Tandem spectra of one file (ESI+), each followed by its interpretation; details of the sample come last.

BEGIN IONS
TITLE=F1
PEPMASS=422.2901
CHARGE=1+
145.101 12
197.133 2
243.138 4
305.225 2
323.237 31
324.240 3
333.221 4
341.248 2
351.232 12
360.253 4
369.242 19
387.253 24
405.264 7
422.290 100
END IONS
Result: [M+NH4]+ of C24H36O5; a weak lead is 3a-7,12-diketo-cholanic-acid, CC(CCC(=O)O)C1CCC2C3C(=O)CC4CC(O)CCC4(C)C3CC(=O)C12C or something close to it. Retention 4.2 min.
Structure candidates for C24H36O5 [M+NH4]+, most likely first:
  3a-7,12-diketo-cholanic-acid, CC(CCC(=O)O)C1CCC2C3C(=O)CC4CC(O)CCC4(C)C3CC(=O)C12C (14%)
  3alpha,11-Dihydroxy-12-oxo-5beta-chol-9(11)-en-24-oic Acid, CC(CCC(=O)O)C1CCC2C3CCC4CC(O)CCC4(C)C3=C(O)C(=O)C12C (4%)
  something else (82%)
Peaks:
  145.101 = C11H13+
  197.133 = C15H17+
  305.225 = C23H29+ (loss of CH11NO5)
  323.237 = C23H31O+ (loss of CH9NO4)
  333.221 = C24H29O+ (loss of H11NO4)
  341.248 = C23H33O2+ (loss of CH7NO3)
  351.232 = C24H31O2+ (loss of H9NO3)
  360.253 = C22H34NO3+ (loss of C2H6O2)
  369.242 = C24H33O3+ (loss of 2 H2O + NH3)
  387.253 = C24H35O4+ (loss of H2O + NH3)
  405.264 = C24H37O5+ (loss of NH3)
  422.290 = C24H40NO5+ precursor

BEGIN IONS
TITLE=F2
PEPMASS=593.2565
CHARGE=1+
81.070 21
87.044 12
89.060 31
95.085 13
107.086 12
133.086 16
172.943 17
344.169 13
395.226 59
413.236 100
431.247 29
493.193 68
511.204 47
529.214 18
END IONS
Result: Low-mass fragments fit 107.086 C8H11+, 95.085 C7H11+, 89.060 C4H9O2+, 87.044 C4H7O2+, 81.070 C6H9+. No confident formula. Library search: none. Retention 4.2 min.

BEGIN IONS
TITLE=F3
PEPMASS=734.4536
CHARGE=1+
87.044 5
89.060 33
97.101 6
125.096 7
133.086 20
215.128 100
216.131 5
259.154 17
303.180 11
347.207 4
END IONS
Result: Ion C33H68NO16+, likely [M+NH4]+ of C33H64O16; structure open. Retention 4.2 min.
Peaks:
  87.044 = C4H7O2+
  89.060 = C4H9O2+
  97.101 = C7H13+
  125.096 = C8H13O+
  215.128 = C11H19O4+
  259.154 = C13H23O5+
  303.180 = C15H27O6+
  347.207 = C17H31O7+

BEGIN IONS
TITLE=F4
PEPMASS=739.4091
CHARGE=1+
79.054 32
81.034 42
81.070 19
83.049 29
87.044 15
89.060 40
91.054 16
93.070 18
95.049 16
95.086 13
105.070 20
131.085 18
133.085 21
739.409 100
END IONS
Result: Ion C33H64NaO16+, likely [M+Na]+ of C33H64O16; structure open. This ion alone may not settle the call. Retention 4.2 min.
Peaks:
  79.054 = C6H7+
  81.034 = C5H5O+
  81.070 = C6H9+
  83.049 = C5H7O+
  87.044 = C4H7O2+
  89.060 = C4H9O2+
  91.054 = C7H7+
  93.070 = C7H9+
  95.049 = C6H7O+
  95.086 = C7H11+
  105.070 = C8H9+
  131.085 = C10H11+
  739.409 = C33H64NaO16+ precursor

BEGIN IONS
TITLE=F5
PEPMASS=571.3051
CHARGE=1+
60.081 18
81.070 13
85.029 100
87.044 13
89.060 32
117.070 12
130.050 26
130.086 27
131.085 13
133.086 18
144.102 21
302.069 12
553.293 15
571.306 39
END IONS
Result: Low-mass fragments fit 144.102 C7H14NO2+, 131.085 C10H11+, 130.086 C6H12NO2+, 130.050 C5H8NO3+, 117.070 C9H9+, 89.060 C4H9O2+, 87.044 C4H7O2+, 85.029 C4H5O2+, 81.070 C6H9+, 60.081 C3H10N+. Tentative formulas, best first: C28H47N2O8S+, score 0.40. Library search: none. Retention 4.2 min.

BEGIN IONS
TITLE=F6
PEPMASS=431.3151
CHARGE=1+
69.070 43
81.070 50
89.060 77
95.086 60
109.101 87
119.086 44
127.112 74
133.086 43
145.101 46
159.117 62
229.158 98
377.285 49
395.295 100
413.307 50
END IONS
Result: Neutral losses: 2 H2O to 395.295, 3 H2O to 377.285. Low-mass fragments fit 159.117 C12H15+, 145.101 C11H13+, 127.112 C8H15O+, 119.086 C9H11+, 109.101 C8H13+, 95.086 C7H11+, 89.060 C4H9O2+, 81.070 C6H9+, 69.070 C5H9+. No confident formula. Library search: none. Retention 4.2 min.

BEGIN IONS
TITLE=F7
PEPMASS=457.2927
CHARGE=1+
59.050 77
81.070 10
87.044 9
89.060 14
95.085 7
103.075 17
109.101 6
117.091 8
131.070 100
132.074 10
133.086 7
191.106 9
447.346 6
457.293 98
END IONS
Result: Low-mass fragments fit 131.070 C6H11O3+, 117.091 C6H13O2+, 109.101 C8H13+, 103.075 C5H11O2+, 95.085 C7H11+, 89.060 C4H9O2+, 87.044 C4H7O2+, 81.070 C6H9+, 59.050 C3H7O+. Tentative formulas, best first: C28H41O5+, score 0.18. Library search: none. Retention 4.2 min.

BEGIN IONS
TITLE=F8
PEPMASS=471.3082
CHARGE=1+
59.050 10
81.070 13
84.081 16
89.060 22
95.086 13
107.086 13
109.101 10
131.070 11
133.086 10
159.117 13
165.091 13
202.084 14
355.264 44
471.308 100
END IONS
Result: Low-mass fragments fit 159.117 C12H15+, 131.070 C6H11O3+, 109.101 C8H13+, 107.086 C8H11+, 95.086 C7H11+, 89.060 C4H9O2+, 84.081 C5H10N+, 81.070 C6H9+, 59.050 C3H7O+. No confident formula. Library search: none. Retention 4.2 min.

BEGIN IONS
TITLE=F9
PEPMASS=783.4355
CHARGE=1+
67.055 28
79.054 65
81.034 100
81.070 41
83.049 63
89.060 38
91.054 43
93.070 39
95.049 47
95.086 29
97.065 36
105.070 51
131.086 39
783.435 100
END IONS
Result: Best ion formula, uncertain: C35H68NaO17+. This ion alone may not settle the call. Retention 4.2 min.
Peaks:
  67.055 = C5H7+
  79.054 = C6H7+
  81.034 = C5H5O+
  81.070 = C6H9+
  83.049 = C5H7O+
  89.060 = C4H9O2+
  91.054 = C7H7+
  93.070 = C7H9+
  95.049 = C6H7O+
  95.086 = C7H11+
  97.065 = C6H9O+
  105.070 = C8H9+
  131.086 = C10H11+
  783.435 = C35H68NaO17+ precursor

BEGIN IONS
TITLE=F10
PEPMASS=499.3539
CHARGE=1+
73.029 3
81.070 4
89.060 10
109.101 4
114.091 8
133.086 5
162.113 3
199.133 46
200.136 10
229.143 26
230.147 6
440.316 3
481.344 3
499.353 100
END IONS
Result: Best ion formula, uncertain: C30H47N2O4+. This scan alone may not settle the call. Retention 4.2 min.
Peaks:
  73.029 = C3H5O2+
  81.070 = C6H9+
  109.101 = C8H13+
  114.091 = C6H12NO+
  162.113 = C7H16NO3+
  199.133 = C11H19O3+
  229.143 = C12H21O4+
  440.316 = C28H42NO3+ (loss of C2H5NO)
  481.344 = C30H45N2O3+ (loss of H2O)
  499.353 = C30H47N2O4+ precursor

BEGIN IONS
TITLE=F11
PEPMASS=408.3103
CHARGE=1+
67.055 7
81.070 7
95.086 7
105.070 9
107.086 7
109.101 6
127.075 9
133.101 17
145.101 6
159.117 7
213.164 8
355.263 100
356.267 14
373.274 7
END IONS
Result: [M+NH4]+ of C24H38O4; a weak lead is 7alpha-hydroxy-3-oxo-5beta-cholan-24-oate, CC(CCC(=O)O)C1CCC2C3C(O)CC4CC(=O)CCC4(C)C3CCC12C or something close to it. Retention 4.3 min.
Structure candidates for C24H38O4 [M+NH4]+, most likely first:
  Apocholic acid, CC(CCC(=O)O)C1CCC2=C3CCC4CC(O)CCC4(C)C3CC(O)C21C (30%)
  7alpha-hydroxy-3-oxo-5beta-cholan-24-oate, CC(CCC(=O)O)C1CCC2C3C(O)CC4CC(=O)CCC4(C)C3CCC12C (12%)
  something else (58%)
Peaks:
  67.055 = C5H7+
  81.070 = C6H9+
  95.086 = C7H11+
  105.070 = C8H9+
  107.086 = C8H11+
  109.101 = C8H13+
  127.075 = C7H11O2+
  145.101 = C11H13+
  159.117 = C12H15+
  213.164 = C16H21+ (loss of C8H21NO4)
  355.263 = C24H35O2+ (loss of 2 H2O + NH3)
  373.274 = C24H37O3+ (loss of H2O + NH3)

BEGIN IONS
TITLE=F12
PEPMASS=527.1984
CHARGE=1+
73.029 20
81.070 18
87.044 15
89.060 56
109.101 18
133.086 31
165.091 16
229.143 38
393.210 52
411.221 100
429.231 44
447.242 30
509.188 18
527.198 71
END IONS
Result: Neutral losses: H2O to 509.188, SO3 to 447.242. Low-mass fragments fit 109.101 C8H13+, 89.060 C4H9O2+, 87.044 C4H7O2+, 81.070 C6H9+, 73.029 C3H5O2+. No confident formula. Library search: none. Retention 4.3 min.

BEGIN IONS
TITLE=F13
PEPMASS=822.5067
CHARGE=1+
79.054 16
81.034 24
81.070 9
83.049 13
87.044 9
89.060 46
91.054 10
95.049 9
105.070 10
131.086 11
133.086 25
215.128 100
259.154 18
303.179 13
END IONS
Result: Ion C37H76NO18+, likely [M+NH4]+ of C37H72O18; structure open. This scan alone may not settle the call. Retention 4.3 min.
Structure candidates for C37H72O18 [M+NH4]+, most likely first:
  O=C(O)CCCCCCCC(=O)OCCOCCOCCOCCOCCOCCOCCOCCOCCOCCOCCOCCOCCOCCO (in silico) (14%)
  something else (86%)
Peaks:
  79.054 = C6H7+
  81.034 = C5H5O+
  81.070 = C6H9+
  83.049 = C5H7O+
  87.044 = C4H7O2+
  89.060 = C4H9O2+
  91.054 = C7H7+
  95.049 = C6H7O+
  105.070 = C8H9+
  131.086 = C10H11+
  215.128 = C11H19O4+
  259.154 = C13H23O5+
  303.179 = C15H27O6+

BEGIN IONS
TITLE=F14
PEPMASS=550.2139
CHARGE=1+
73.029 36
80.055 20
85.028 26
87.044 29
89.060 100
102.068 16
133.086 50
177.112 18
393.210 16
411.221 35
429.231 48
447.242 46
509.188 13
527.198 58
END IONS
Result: Low-mass fragments fit 89.060 C4H9O2+, 87.044 C4H7O2+, 85.028 C4H5O2+, 73.029 C3H5O2+. No confident formula. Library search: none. Retention 4.3 min.

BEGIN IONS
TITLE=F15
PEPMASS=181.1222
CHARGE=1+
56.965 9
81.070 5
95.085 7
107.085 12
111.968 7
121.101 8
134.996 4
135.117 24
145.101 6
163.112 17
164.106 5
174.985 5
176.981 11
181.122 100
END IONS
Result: [M+H]+ of C11H16O2; a weak lead is Dihydroactinidiolide, CC1(C)CCCC2(C)OC(=O)C=C12 or something close to it. Retention 4.3 min.
Structure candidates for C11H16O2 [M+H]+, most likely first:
  Dihydroactinidiolide, CC1(C)CCCC2(C)OC(=O)C=C12 (49%)
  something else (51%)
Peaks:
  81.070 = C6H9+ (loss of C5H8O2)
  95.085 = C7H11+ (loss of C4H6O2)
  107.085 = C8H11+ (loss of C3H6O2)
  121.101 = C9H13+ (loss of C2H4O2)
  135.117 = C10H15+ (loss of CH2O2)
  145.101 = C11H13+ (loss of 2 H2O)
  163.112 = C11H15O+ (loss of H2O)
  181.122 = C11H17O2+ precursor

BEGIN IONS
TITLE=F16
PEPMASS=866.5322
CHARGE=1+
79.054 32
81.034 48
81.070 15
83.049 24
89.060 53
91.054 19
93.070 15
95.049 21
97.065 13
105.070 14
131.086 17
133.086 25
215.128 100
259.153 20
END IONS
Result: Ion C39H80NO19+, likely [M+NH4]+ of C39H76O19; structure open. This scan alone may not settle the call. Retention 4.3 min.
Structure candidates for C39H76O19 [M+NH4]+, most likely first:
  O=C(O)CCCCCCCC(=O)OCCOCCOCCOCCOCCOCCOCCOCCOCCOCCOCCOCCOCCOCCOCCO (in silico) (17%)
  something else (83%)
Peaks:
  79.054 = C6H7+
  81.034 = C5H5O+
  81.070 = C6H9+
  83.049 = C5H7O+
  89.060 = C4H9O2+
  91.054 = C7H7+
  93.070 = C7H9+
  95.049 = C6H7O+
  97.065 = C6H9O+
  105.070 = C8H9+
  131.086 = C10H11+
  215.128 = C11H19O4+
  259.153 = C13H23O5+

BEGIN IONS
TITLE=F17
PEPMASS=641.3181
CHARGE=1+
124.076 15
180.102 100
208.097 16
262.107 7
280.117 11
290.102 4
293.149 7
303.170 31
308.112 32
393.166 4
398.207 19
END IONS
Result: Best ion formula, uncertain: C33H45N4O9+. This ion alone may not settle the call. Retention 4.3 min.
Peaks:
  124.076 = C7H10NO+
  180.102 = C10H14NO2+
  208.097 = C11H14NO3+
  262.107 = C14H16NO4+
  280.117 = C14H18NO5+
  290.102 = C15H16NO5+
  293.149 = C15H21N2O4+
  303.170 = C17H23N2O3+
  308.112 = C15H18NO6+
  393.166 = C19H25N2O7+
  398.207 = C22H28N3O4+

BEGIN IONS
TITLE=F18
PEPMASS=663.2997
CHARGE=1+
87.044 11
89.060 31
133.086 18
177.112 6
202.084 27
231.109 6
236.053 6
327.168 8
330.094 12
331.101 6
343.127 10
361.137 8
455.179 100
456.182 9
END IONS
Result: Low-mass fragments fit 89.060 C4H9O2+, 87.044 C4H7O2+. No confident formula. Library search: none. Retention 4.3 min.

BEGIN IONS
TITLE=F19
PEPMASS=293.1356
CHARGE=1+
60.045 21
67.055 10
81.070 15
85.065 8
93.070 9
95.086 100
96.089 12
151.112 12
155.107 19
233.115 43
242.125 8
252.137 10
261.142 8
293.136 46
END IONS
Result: Best ion formula, uncertain: C14H22NaO5+. This scan alone may not settle the call. Retention 4.3 min.
Structure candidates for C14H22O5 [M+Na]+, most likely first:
  CC(=O)OCC1C2(C)CCC(O2)C1(C)COC(C)=O (10%)
  CC(=O)OC1OC2(C)CCC3C(C)CCCC13OO2 (5%)
  something else (85%)
Peaks:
  67.055 = C5H7+
  81.070 = C6H9+
  85.065 = C5H9O+
  93.070 = C7H9+
  95.086 = C7H11+ (loss of C7H11NaO5)
  151.112 = C10H15O+ (loss of C4H7NaO4)
  155.107 = C9H15O2+ (loss of C5H7NaO3)
  233.115 = C12H18NaO3+ (loss of C2H4O2)
  293.136 = C14H22NaO5+ precursor

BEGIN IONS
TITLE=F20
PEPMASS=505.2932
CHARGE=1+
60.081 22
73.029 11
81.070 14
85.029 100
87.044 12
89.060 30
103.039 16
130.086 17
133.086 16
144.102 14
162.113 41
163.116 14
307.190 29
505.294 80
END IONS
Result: Best ion formula, uncertain: C30H42NaO5+. This ion alone may not settle the call. Retention 4.4 min.
Peaks:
  73.029 = C3H5O2+
  81.070 = C6H9+
  85.029 = C4H5O2+
  87.044 = C4H7O2+
  103.039 = C4H7O3+
  307.190 = C18H27O4+ (loss of C12H15NaO)
  505.294 = C30H42NaO5+ precursor

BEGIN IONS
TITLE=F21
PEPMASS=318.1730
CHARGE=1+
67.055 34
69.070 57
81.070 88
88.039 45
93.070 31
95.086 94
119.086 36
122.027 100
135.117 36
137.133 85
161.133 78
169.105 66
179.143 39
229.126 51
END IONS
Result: Ion C15H28NO4S+, likely [M+H]+ of C15H27NO4S; structure open. Retention 4.4 min.
Structure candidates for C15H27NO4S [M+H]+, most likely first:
  CCCCCCC=CCC(CC(=O)O)SCC(N)C(=O)O (in silico) (5%)
  CCCCCCCC1CC(SCC(N)C(=O)O)CC(=O)O1 (in silico) (5%)
  something else (90%)
Peaks:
  67.055 = C5H7+
  69.070 = C5H9+
  81.070 = C6H9+
  88.039 = C3H6NO2+
  93.070 = C7H9+
  95.086 = C7H11+
  119.086 = C9H11+ (loss of C6H17NO4S)
  122.027 = C3H8NO2S+ (loss of C12H20O2)
  135.117 = C10H15+ (loss of C5H13NO4S)
  137.133 = C10H17+ (loss of C5H11NO4S)
  161.133 = C12H17+ (loss of C3H11NO4S)
  169.105 = C10H17S+ (loss of C5H11NO4)
  179.143 = C12H19O+ (loss of C3H9NO3S)
  229.126 = C12H21O2S+ (loss of C3H7NO2)

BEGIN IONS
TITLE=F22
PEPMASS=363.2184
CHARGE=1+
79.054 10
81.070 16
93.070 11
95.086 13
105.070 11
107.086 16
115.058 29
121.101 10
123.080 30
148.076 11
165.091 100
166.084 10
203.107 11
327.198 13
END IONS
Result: Ion C21H31O5+, likely [M+H]+ of C21H30O5; structure open. Retention 4.4 min.
Peaks:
  79.054 = C6H7+
  81.070 = C6H9+
  93.070 = C7H9+
  95.086 = C7H11+
  105.070 = C8H9+
  107.086 = C8H11+
  121.101 = C9H13+
  123.080 = C8H11O+
  165.091 = C10H13O2+ (loss of C11H18O3)
  203.107 = C13H15O2+ (loss of C8H16O3)

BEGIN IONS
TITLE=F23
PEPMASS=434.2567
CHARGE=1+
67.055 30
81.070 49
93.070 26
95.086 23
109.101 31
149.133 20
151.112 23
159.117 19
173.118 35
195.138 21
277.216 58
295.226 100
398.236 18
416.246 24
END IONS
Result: Ion C21H40NO6S+, likely [M+H]+ of C21H39NO6S; structure open. Retention 4.4 min.
Peaks:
  67.055 = C5H7+
  81.070 = C6H9+
  93.070 = C7H9+
  95.086 = C7H11+
  109.101 = C8H13+
  149.133 = C11H17+
  151.112 = C10H15O+
  159.117 = C12H15+
  173.118 = C9H17O3+
  195.138 = C12H19O2+
  277.216 = C18H29O2+ (loss of C3H11NO4S)
  295.226 = C18H31O3+ (loss of C3H9NO3S)
  398.236 = C21H36NO4S+ (loss of 2 H2O)
  416.246 = C21H38NO5S+ (loss of H2O)

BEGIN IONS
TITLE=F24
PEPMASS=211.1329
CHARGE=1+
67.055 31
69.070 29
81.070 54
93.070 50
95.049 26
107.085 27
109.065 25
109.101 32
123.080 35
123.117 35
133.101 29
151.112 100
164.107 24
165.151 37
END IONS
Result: Neutral losses: C2H4O2 to 151.112. Low-mass fragments fit 164.107 C10H14NO+, 151.112 C10H15O+, 123.117 C9H15+, 123.080 C8H11O+, 109.101 C8H13+, 109.065 C7H9O+, 107.085 C8H11+, 95.049 C6H7O+, 93.070 C7H9+, 81.070 C6H9+, 69.070 C5H9+, 67.055 C5H7+. No confident formula. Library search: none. Retention 4.4 min.

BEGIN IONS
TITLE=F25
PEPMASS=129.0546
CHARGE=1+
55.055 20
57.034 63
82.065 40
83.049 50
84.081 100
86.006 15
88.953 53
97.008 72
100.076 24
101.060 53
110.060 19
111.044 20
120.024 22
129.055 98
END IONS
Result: Neutral losses: H2O to 111.044, CO to 101.060, CH2O2 to 83.049, C2H2O3 to 55.055. Low-mass fragments fit 111.044 C6H7O2+, 101.060 C5H9O2+, 83.049 C5H7O+, 57.034 C3H5O+, 55.055 C4H7+. No confident formula. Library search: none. Retention 4.4 min.

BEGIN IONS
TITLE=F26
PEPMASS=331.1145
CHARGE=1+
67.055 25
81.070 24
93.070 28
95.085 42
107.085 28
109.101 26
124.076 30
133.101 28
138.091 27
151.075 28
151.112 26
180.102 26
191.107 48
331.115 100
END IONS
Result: Low-mass fragments fit 151.112 C10H15O+, 138.091 C8H12NO+, 124.076 C7H10NO+, 109.101 C8H13+, 107.085 C8H11+, 95.085 C7H11+, 93.070 C7H9+, 81.070 C6H9+, 67.055 C5H7+. Tentative formulas, best first: C14H23N2O3S2+, score 0.36; C13H19N2O8+, score 0.10. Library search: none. Retention 4.4 min.

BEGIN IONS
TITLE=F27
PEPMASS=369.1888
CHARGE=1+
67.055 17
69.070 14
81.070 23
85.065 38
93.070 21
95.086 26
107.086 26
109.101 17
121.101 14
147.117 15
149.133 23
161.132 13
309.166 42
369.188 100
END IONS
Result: Low-mass fragments fit 161.132 C12H17+, 149.133 C11H17+, 147.117 C11H15+, 121.101 C9H13+, 109.101 C8H13+, 107.086 C8H11+, 95.086 C7H11+, 93.070 C7H9+, 85.065 C5H9O+, 81.070 C6H9+, 69.070 C5H9+, 67.055 C5H7+. No confident formula. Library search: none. Retention 4.4 min.

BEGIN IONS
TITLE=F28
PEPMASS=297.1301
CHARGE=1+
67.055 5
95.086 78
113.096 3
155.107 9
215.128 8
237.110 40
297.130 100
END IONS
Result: Ion C13H22NaO6+, likely [M+Na]+ of C13H22O6; structure open. Retention 4.5 min.
Structure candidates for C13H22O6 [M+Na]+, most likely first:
  (3,5-diacetyloxy-2,4-dimethylpentyl) acetate, CC(=O)OCC(C)C(OC(C)=O)C(C)COC(C)=O (5%)
  2,2-bis(acetyloxymethyl)pentyl acetate, CCCC(COC(C)=O)(COC(C)=O)COC(C)=O (5%)
  4,7-diacetyloxyheptyl acetate, CC(=O)OCCCC(CCCOC(C)=O)OC(C)=O (4%)
  something else (86%)
Peaks:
  67.055 = C5H7+
  95.086 = C7H11+
  113.096 = C7H13O+ (loss of C6H9NaO5)
  155.107 = C9H15O2+ (loss of C4H7NaO4)
  215.128 = C11H19O4+ (loss of C2H3NaO2)
  237.110 = C11H18NaO4+ (loss of C2H4O2)
  297.130 = C13H22NaO6+ precursor

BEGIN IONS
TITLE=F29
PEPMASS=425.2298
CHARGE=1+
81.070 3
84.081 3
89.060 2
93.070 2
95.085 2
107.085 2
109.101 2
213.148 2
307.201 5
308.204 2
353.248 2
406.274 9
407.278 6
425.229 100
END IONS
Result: Low-mass fragments fit 109.101 C8H13+, 107.085 C8H11+, 95.085 C7H11+, 93.070 C7H9+, 89.060 C4H9O2+, 84.081 C5H10N+, 81.070 C6H9+. No confident formula. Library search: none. Retention 4.5 min.

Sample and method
Source: Homo sapiens
Instrument: Q Exactive
Study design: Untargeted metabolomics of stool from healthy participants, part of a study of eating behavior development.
Sample metadata: method: C18 RP-UHPLC, Q Exactive, positive mode; clinical group: healthy; extract: ethanol-water (9:1); material: stool
Title: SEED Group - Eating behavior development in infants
